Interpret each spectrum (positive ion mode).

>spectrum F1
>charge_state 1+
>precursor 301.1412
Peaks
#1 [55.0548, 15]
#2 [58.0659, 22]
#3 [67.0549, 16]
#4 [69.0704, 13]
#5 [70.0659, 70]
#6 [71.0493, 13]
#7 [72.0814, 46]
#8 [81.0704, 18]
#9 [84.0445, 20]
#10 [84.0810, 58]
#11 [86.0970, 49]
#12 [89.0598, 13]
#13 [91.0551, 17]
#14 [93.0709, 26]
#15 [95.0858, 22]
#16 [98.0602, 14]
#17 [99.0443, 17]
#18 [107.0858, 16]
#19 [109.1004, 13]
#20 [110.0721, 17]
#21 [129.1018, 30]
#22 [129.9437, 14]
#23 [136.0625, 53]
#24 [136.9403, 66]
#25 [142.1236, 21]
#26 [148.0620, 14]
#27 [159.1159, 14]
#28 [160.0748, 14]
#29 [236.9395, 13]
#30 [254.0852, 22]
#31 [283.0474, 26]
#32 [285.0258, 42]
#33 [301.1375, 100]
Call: Fragments with one fitting formula: 148.0620 C6H6N5+, 142.1236 C8H16NO+, 136.0625 C5H6N5+, 110.0721 C5H8N3+, 107.0858 C8H11+, 99.0443 C5H7O2+, 98.0602 C5H8NO+, 95.0858 C7H11+, 91.0551 C7H7+, 89.0598 C4H9O2+, 86.0970 C5H12N+, 84.0810 C5H10N+, 84.0445 C4H6NO+, 81.0704 C6H9+, 72.0814 C4H10N+, 71.0493 C4H7O+, 70.0659 C4H8N+, 69.0704 C5H9+, 67.0549 C5H7+, 58.0659 C3H8N+, 55.0548 C4H7+. Possible markers: 136.0625 (protonated adenine), 110.0721 (histidine immonium), 91.0551 (benzyl or tropylium).

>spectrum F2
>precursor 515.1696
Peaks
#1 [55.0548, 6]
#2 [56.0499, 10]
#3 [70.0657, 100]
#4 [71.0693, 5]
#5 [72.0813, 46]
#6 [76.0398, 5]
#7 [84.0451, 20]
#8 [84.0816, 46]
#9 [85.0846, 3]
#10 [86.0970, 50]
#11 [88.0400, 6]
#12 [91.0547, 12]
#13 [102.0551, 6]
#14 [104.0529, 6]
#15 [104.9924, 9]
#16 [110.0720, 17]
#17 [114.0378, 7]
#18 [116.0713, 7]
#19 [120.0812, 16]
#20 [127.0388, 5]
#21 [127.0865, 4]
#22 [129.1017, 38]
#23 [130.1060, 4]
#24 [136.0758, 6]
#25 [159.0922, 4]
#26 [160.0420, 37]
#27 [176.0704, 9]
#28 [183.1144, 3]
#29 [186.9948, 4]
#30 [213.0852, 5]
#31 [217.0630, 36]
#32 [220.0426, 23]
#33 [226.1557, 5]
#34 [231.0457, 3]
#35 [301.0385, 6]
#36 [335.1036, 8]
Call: Fragments with one fitting formula: 136.0758 C8H10NO+, 120.0812 C8H10N+, 116.0713 C5H10NO2+, 110.0720 C5H8N3+, 102.0551 C4H8NO2+, 91.0547 C7H7+, 88.0400 C3H6NO2+, 86.0970 C5H12N+, 84.0816 C5H10N+, 84.0451 C4H6NO+, 76.0398 C2H6NO2+, 72.0813 C4H10N+, 70.0657 C4H8N+, 56.0499 C3H6N+, 55.0548 C4H7+. Possible markers: 120.0812 (phenylalanine immonium), 110.0720 (histidine immonium), 86.0970 (leucine or isoleucine immonium).

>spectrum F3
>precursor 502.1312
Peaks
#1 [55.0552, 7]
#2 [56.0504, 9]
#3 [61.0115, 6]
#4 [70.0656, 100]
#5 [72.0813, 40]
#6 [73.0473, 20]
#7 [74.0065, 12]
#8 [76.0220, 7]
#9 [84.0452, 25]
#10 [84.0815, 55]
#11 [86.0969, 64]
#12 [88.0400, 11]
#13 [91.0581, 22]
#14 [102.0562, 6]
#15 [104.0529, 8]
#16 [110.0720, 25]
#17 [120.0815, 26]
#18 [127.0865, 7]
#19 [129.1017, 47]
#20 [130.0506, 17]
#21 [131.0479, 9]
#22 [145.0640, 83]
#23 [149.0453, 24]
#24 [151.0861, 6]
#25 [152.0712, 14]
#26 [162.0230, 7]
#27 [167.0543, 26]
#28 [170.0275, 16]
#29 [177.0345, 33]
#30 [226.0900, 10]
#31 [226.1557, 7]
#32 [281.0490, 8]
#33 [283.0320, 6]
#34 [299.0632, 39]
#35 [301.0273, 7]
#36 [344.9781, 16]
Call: Fragments with one fitting formula: 152.0712 C8H10NO2+, 149.0453 C5H9O5+, 130.0506 C5H8NO3+, 120.0815 C8H10N+, 110.0720 C5H8N3+, 88.0400 C3H6NO2+, 86.0969 C5H12N+, 84.0815 C5H10N+, 84.0452 C4H6NO+, 72.0813 C4H10N+, 70.0656 C4H8N+. Possible markers: 120.0815 (phenylalanine immonium), 110.0720 (histidine immonium), 86.0969 (leucine or isoleucine immonium).

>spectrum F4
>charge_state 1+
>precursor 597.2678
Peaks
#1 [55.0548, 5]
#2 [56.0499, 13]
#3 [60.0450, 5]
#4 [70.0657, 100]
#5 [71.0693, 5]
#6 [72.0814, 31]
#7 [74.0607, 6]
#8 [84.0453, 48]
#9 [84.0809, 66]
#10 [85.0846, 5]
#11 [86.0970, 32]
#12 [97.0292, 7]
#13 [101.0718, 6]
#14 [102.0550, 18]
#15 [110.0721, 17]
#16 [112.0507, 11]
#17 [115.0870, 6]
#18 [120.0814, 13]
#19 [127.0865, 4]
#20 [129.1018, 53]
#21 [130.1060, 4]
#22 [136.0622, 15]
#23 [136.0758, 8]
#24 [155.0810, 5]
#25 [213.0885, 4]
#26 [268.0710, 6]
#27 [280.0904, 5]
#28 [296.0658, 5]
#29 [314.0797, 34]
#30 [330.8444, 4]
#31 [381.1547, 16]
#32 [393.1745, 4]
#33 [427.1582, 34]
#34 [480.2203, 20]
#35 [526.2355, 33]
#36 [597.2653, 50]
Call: Fragments with one fitting formula: 136.0622 C5H6N5+, 120.0814 C8H10N+, 115.0870 C5H11N2O+, 112.0507 C4H6N3O+, 110.0721 C5H8N3+, 102.0550 C4H8NO2+, 101.0718 C4H9N2O+, 97.0292 C5H5O2+, 86.0970 C5H12N+, 84.0809 C5H10N+, 84.0453 C4H6NO+, 74.0607 C3H8NO+, 72.0814 C4H10N+, 70.0657 C4H8N+, 60.0450 C2H6NO+, 56.0499 C3H6N+. Possible markers: 110.0721 (histidine immonium), 86.0970 (leucine or isoleucine immonium), 84.0809 (lysine or pipecolate immonium).

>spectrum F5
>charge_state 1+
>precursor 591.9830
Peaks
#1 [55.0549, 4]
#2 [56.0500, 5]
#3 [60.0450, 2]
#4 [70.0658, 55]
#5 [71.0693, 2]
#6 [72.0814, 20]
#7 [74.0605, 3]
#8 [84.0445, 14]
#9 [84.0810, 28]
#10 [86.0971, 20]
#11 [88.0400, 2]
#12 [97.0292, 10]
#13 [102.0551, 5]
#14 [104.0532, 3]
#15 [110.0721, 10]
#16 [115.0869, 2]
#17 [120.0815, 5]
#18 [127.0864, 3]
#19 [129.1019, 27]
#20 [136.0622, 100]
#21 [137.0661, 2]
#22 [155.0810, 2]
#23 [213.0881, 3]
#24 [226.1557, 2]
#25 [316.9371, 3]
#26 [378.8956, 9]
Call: Fragments with one fitting formula: 136.0622 C5H6N5+, 120.0815 C8H10N+, 110.0721 C5H8N3+, 102.0551 C4H8NO2+, 97.0292 C5H5O2+, 86.0971 C5H12N+, 84.0810 C5H10N+, 84.0445 C4H6NO+, 72.0814 C4H10N+, 70.0658 C4H8N+. Possible markers: 136.0622 (protonated adenine), 86.0971 (leucine or isoleucine immonium), 84.0810 (lysine or pipecolate immonium).

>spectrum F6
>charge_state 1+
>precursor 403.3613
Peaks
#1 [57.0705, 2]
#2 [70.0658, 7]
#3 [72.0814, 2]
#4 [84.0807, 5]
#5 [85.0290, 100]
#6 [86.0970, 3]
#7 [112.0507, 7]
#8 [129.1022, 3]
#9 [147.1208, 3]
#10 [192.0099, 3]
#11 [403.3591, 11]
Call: Fragments with one fitting formula: 112.0507 C4H6N3O+, 85.0290 C4H5O2+, 70.0658 C4H8N+.

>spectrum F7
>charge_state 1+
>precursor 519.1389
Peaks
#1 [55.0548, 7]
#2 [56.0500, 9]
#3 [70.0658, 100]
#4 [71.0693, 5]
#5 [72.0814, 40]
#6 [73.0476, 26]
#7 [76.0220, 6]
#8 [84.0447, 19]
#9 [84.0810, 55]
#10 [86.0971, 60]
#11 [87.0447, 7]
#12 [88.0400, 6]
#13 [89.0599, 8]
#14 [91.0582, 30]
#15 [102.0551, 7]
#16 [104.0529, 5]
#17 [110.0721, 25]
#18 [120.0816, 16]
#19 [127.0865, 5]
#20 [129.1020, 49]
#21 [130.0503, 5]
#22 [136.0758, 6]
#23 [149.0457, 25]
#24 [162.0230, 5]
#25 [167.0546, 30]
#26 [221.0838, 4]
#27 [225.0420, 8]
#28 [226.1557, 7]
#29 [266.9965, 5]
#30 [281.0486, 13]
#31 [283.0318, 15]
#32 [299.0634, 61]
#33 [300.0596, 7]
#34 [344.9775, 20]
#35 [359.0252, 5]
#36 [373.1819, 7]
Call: Fragments with one fitting formula: 120.0816 C8H10N+, 110.0721 C5H8N3+, 102.0551 C4H8NO2+, 89.0599 C4H9O2+, 88.0400 C3H6NO2+, 87.0447 C4H7O2+, 86.0971 C5H12N+, 84.0810 C5H10N+, 84.0447 C4H6NO+, 72.0814 C4H10N+, 70.0658 C4H8N+, 56.0500 C3H6N+, 55.0548 C4H7+. Possible markers: 120.0816 (phenylalanine immonium), 110.0721 (histidine immonium), 86.0971 (leucine or isoleucine immonium).

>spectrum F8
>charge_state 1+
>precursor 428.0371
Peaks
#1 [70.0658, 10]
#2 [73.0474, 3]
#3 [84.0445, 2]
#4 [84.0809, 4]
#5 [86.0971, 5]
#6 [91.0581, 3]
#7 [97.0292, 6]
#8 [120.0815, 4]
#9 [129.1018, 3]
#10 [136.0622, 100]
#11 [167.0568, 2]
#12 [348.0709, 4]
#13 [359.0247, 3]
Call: [M+H]+ of C10H15N5O10P2; probably Adenosine 5'-diphosphate, Nc1ncnc2c1ncn2C1OC(COP(=O)(O)OP(=O)(O)O)C(O)C1O or a near isomer. Class: Purine nucleotides. Confidence 0.75.
Peaks: m/z 348.0709 C10H15N5O7P+ loss of HPO3 | m/z 136.0622 C5H6N5+ | m/z 120.0815 C8H10N+ | m/z 97.0292 C5H5O2+ | m/z 86.0971 C5H12N+ | m/z 70.0658 C4H8N+
Structure candidates for C10H15N5O10P2 [M+H]+, most likely first: Adenosine 5'-diphosphate, Nc1ncnc2c1ncn2C1OC(COP(=O)(O)OP(=O)(O)O)C(O)C1O 0.36 | Adenosine 3',5'-diphosphate, Nc1ncnc2c1ncn2C1OC(COP(=O)(O)O)C(OP(=O)(O)O)C1O 0.06 | other 0.58

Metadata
Source given for the study: Rattus norvegicus
MS platform: Thermo Q Exactive HF-X Orbitrap
Sample metadata: method: positive ion mode, reversed phase HSS T3; material: Rat H9C2 cell line; chromatography: Reversed phase; ACQUITY UPLC HSS T3 (100 x 2.1mm,1.8um)
Study: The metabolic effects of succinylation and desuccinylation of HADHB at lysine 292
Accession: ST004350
